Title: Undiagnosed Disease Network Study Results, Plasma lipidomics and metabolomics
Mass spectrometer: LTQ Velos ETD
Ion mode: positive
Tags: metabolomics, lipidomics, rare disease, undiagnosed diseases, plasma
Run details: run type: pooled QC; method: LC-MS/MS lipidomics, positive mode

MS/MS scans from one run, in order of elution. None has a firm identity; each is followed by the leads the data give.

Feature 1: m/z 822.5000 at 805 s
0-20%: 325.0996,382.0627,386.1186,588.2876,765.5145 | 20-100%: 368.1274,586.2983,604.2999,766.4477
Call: C48H69N3NaO7+; most likely C48H69N3O7 as [M+Na]+. No structure assigned. A better scan would help confirm this.
Ranked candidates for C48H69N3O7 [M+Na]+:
CC(C)(C)c1cc(Cn2c(=O)n(Cc3cc(C(C)(C)C)c(O)c(C(C)(C)C)c3)c(=O)n(Cc3cc(C(C)(C)C)c(O)c(C(C)(C)CO)c3)c2=O)cc(C(C)(C)C)c1O (in silico), p=0.05
CC(C)(C)c1cc(Cn2c(=O)n(Cc3cc(C(C)(C)C)c(O)c(C(C)(C)C)c3)c(=O)n(C(O)c3cc(C(C)(C)C)c(O)c(C(C)(C)C)c3)c2=O)cc(C(C)(C)C)c1O (in silico), p=0.03
CC(C)(C)c1cc(Cn2c(=O)n(Cc3cc(C(C)(C)C)c(O)c(C(C)(C)C)c3)c(=O)n(Cc3cc(C(C)(C)C)c(O)c(C(C)(C)C)c3O)c2=O)cc(C(C)(C)C)c1O (in silico), p=0.03
something else, p=0.89
Peaks:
586.2983: C33H43N2NaO6+•
386.1186: C18H21NNaO7+
368.1274: C24H18NO3+

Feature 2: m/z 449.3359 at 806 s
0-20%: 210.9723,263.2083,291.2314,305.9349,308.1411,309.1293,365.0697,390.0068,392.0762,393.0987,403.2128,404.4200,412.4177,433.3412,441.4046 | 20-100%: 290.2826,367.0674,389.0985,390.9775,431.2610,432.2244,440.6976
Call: Tentative composition C26H45N2O4+. A better scan would help confirm this. Much of the strong signal is not assigned to this ion.

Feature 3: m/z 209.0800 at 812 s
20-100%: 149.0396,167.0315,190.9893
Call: Tentative composition C11H13O4+. A better scan would help confirm this. Much of the strong signal is not assigned to this ion.

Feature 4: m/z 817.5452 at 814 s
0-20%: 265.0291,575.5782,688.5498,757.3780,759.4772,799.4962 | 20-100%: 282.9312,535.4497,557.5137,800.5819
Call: Tentative composition C48H73N4O7+. This ion alone may not settle the call. Much of the strong signal is not assigned to this ion.

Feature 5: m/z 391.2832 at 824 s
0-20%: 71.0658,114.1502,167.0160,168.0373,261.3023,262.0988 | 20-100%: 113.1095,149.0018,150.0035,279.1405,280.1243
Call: Tentative composition C24H39O4+. A better scan would help confirm this. Much of the strong signal is not assigned to this ion.

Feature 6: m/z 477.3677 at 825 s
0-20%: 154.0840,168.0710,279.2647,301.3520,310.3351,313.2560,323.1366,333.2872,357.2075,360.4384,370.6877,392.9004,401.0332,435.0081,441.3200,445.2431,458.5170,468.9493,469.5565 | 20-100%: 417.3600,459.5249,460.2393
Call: Tentative composition C28H49N2O4+. A better scan would help confirm this. Much of the strong signal is not assigned to this ion.

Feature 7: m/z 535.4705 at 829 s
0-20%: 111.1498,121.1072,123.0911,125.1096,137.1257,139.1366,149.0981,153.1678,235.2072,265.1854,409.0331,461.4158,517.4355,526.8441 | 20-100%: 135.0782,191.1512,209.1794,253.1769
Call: The ion is C34H63O4+. A better scan would help confirm this.

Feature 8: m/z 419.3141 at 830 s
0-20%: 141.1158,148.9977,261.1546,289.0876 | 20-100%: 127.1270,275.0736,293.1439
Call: Tentative composition C26H43O4+. Much of the strong signal is not assigned to this ion.

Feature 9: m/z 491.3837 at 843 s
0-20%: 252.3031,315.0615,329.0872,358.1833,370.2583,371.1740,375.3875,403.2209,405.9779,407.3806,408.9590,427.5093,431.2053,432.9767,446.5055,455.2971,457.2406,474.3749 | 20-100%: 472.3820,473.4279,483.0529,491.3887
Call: Tentative composition C29H51N2O4+. A better scan would help confirm this. Much of the strong signal is not assigned to this ion.

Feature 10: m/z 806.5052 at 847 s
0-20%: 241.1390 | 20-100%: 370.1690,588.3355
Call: Tentative composition C48H69N3NaO6+. A better scan would help confirm this.

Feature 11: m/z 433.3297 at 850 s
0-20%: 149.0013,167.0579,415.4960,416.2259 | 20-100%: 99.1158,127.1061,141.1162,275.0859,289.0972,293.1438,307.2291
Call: Tentative composition C27H45O4+. A better scan would help confirm this. Much of the strong signal is not assigned to this ion.

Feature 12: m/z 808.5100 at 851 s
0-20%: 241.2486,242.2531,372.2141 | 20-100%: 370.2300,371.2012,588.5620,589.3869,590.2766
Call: Tentative composition C48H69N3NaO6+. The selected precursor is its M+2 isotope peak.

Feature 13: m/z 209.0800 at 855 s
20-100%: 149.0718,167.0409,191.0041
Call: Tentative composition C11H13O4+. Much of the strong signal is not assigned to this ion.

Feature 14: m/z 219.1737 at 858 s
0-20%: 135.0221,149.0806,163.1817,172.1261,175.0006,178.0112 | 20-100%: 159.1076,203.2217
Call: Tentative composition C15H23O+. Much of the strong signal is not assigned to this ion.

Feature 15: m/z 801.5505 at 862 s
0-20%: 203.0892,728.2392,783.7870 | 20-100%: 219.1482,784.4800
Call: [M+NH4]+ of C48H69N3O6; a weak lead is Irganox 3114, CC(C)(C)c1cc(Cn2c(=O)n(Cc3cc(C(C)(C)C)c(O)c(C(C)(C)C)c3)c(=O)n(Cc3cc(C(C)(C)C)c(O)c(C(C)(C)C)c3)c2=O)cc(C(C)(C)C)c1O or something close to it. A better scan would help confirm this.
Ranked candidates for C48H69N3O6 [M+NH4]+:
Irganox 3114, CC(C)(C)c1cc(Cn2c(=O)n(Cc3cc(C(C)(C)C)c(O)c(C(C)(C)C)c3)c(=O)n(Cc3cc(C(C)(C)C)c(O)c(C(C)(C)C)c3)c2=O)cc(C(C)(C)C)c1O, p=0.31
something else, p=0.69
Peaks:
219.1482: C13H19N2O+

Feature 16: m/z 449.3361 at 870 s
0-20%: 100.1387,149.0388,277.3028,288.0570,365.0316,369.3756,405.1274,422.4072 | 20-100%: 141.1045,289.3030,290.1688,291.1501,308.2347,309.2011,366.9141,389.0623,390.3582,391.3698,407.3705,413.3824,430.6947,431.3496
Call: Tentative composition C26H45N2O4+. A better scan would help confirm this. Much of the strong signal is not assigned to this ion.

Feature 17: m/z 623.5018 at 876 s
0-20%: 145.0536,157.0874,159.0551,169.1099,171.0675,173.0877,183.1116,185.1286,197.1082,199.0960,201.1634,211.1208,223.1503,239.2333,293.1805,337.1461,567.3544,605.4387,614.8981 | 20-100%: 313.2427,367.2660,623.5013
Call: The ion is C41H67O4+. A better scan would help confirm this. Much of the strong signal is not assigned to this ion.

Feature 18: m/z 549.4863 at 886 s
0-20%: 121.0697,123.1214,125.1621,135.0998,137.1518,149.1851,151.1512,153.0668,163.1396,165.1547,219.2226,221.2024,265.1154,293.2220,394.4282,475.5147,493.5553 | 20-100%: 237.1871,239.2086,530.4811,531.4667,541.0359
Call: The ion is C35H65O4+. A better scan would help confirm this.

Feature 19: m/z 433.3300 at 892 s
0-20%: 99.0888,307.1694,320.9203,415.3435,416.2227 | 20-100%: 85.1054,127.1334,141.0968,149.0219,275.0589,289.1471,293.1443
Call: Tentative composition C27H45O4+. A better scan would help confirm this. Much of the strong signal is not assigned to this ion.

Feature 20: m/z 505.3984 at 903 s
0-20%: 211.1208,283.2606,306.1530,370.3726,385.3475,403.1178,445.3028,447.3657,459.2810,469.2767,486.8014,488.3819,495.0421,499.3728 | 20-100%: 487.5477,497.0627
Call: Tentative composition C30H53N2O4+. A better scan would help confirm this. Much of the strong signal is not assigned to this ion.

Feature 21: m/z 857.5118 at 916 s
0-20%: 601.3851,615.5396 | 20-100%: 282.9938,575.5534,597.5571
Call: Tentative composition C43H79NaO13P+. Likely class: Glycerophospholipids. A better scan would help confirm this.

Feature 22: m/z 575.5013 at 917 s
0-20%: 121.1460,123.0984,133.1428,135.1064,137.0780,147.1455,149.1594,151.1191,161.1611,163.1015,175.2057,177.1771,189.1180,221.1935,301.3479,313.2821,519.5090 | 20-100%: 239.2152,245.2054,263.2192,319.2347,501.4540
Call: The ion is C37H67O4+. A better scan would help confirm this.
